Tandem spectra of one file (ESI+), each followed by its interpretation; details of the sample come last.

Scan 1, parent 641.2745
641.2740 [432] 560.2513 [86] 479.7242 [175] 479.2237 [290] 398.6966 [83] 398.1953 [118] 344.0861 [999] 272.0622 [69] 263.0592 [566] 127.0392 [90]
By mass alone: 127.0392 C6H7O3+. Formula: undetermined. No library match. RT 358 s.

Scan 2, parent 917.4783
432.3198 [329] 431.3165 [973] [C27H43O4+] 414.3072 [207] 413.3046 [761] [C27H41O3+] 325.1140 [131] 289.2154 [447] [C19H29O2+] 163.0600 [999] [C6H11O5+] 145.0495 [652] [C6H9O4+] 127.0383 [144] [C6H7O3+] 91.0405 [128]
Ion formula probably C45H73O19+. Estimated probability 0.57. RT 359 s.

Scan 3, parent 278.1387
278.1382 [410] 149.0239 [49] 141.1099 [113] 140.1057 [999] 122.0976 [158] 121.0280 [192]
Ion formula probably C15H20NO4+. This scan alone may not settle the call. RT 87 s.

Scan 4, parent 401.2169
401.2182 [333] [C20H33O8+ (precursor)] 273.1691 [274] [C14H25O5+] 202.1134 [116] 201.1115 [999] [C10H17O4+] 183.1016 [145] [C10H15O3+] 137.0927 [54] 129.0546 [399] [C6H9O3+] 112.0473 [93] 111.0451 [529] 101.0604 [181] [C5H9O2+]
Ion formula probably C20H33O8+. The call may need more than this one scan. Estimated probability 0.65. RT 380 s.

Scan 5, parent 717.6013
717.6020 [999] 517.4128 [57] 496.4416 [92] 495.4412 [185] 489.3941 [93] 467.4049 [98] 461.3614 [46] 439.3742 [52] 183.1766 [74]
Ion formula probably C43H82NaO6+. RT 756 s.

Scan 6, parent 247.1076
174.0914 [125] [C11H12NO+ loss of C2H3NO2] 170.0573 [92] 160.0742 [92] 157.0854 [156] 156.0798 [999] [C11H10N+ loss of C2H5NO3] 146.0600 [96] [C9H8NO+] 144.0788 [155] 130.0662 [149] 129.0725 [188] 128.0537 [68]
Ion formula probably C13H15N2O3+. The call may need more than this one scan. Estimated probability 0.79. RT 94 s.

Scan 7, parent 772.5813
772.5919 [80] [C43H83NO8P+ (precursor)] 760.5820 [89] 723.4963 [112] 599.4949 [37] 196.0730 [171] [C6H15NO4P+] 185.0780 [55] 184.0728 [999] [C5H15NO4P+] 146.9813 [131]
Ion formula probably C43H83NO8P+. RT 532 s.

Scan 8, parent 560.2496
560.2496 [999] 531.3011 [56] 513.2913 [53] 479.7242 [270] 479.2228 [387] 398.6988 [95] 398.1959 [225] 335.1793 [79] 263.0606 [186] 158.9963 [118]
Precursor loses C6H10O5 to 398.1959. Formula: undetermined. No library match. RT 362 s.

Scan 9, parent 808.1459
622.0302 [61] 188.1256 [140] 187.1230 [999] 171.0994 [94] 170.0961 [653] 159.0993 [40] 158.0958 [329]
By mass alone: 170.0961 C12H12N+, 158.0958 C11H12N+. Formula: undetermined. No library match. RT 185 s.

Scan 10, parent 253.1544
236.1274 [172] [C13H18NO3+ loss of NH3] 165.0544 [172] [C9H9O3+ (piece *C(=O)CCc1ccc(O)c(O)c1)] 137.0594 [49] [C8H9O2+ (piece *CCc1ccc(O)c(O)c1)] 124.0471 [72] 123.0439 [999] [C7H7O2+ (piece *Cc1ccc(O)c(O)c1)] 72.0820 [46]
[M+H]+ of C13H20N2O3, probably N-(4-aminobutyl)-3-(3,4-dihydroxyphenyl)propanimidic acid, NCCCCNC(=O)CCc1ccc(O)c(O)c1. Estimated probability 0.73. RT 30 s.
Structure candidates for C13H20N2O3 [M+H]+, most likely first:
N-(4-aminobutyl)-3-(3,4-dihydroxyphenyl)propanimidic acid, NCCCCNC(=O)CCc1ccc(O)c(O)c1: 0.73
other: 0.27

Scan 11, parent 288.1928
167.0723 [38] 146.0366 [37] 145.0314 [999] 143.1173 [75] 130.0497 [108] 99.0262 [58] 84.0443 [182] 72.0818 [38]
By mass alone: 143.1173 C7H15N2O+, 130.0497 C5H8NO3+, 84.0443 C4H6NO+. Formula: undetermined. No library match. RT 65 s.

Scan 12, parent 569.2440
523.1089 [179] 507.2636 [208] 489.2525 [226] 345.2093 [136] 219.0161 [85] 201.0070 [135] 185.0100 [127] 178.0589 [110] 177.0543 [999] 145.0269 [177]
Formula: undetermined. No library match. RT 355 s.

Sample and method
Source given for the study: food metagenome
Acquired on: maXis
Sample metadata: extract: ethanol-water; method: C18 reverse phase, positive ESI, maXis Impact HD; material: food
Dataset: GFOP - Food - Plate1-26;28
Accession: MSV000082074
